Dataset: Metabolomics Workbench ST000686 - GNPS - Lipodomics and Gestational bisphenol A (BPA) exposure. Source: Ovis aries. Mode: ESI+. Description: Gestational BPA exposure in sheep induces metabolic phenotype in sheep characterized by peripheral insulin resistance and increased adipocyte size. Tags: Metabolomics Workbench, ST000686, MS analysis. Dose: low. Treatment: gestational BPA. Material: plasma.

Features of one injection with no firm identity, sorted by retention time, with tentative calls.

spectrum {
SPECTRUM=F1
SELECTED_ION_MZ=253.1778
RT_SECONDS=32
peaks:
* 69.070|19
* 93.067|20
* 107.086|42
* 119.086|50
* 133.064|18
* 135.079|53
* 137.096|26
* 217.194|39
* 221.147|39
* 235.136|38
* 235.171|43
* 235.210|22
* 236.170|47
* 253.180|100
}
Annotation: Small ions: 69.070 C5H9+.

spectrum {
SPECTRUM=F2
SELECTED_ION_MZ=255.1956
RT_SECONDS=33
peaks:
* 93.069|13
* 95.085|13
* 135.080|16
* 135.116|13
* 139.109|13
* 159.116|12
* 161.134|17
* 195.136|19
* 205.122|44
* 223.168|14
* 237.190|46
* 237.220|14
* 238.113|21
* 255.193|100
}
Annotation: Ion formula probably C15H27O3+.

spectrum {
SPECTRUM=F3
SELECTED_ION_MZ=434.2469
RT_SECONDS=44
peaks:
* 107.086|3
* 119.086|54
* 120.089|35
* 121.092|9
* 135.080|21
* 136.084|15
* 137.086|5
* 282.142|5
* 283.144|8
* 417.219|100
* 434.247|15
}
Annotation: Ion formula probably C26H32N3O3+. This scan alone may not settle the call.
Fragment ions: 119.086 C9H11+ | 135.080 C9H11O+ | 283.144 C17H19N2O2+ | 417.219 C26H29N2O3+ (loss of NH3) | 434.247 C26H32N3O3+ (precursor)
